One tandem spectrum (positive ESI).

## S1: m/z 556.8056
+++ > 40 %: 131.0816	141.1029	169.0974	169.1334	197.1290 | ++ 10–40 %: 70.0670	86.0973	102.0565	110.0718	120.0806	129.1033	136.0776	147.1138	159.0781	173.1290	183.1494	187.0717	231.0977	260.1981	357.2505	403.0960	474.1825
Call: Small ions: 131.0816 C5H11N2O2+, 129.1033 C6H13N2O+, 120.0806 C8H10N+, 86.0973 C5H12N+. Commonly read as 120.0806 (phenylalanine immonium), 86.0973 (leucine or isoleucine immonium), though other structures fit. No formula scored well. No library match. Observed at 193 s.

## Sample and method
Species: Mus musculus
Acquired on: impact
Preparation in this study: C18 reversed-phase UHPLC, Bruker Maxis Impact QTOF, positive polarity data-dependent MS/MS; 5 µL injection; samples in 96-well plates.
Sample: method: C18 RP-UHPLC, Bruker Maxis Impact, positive mode LC-MS/MS
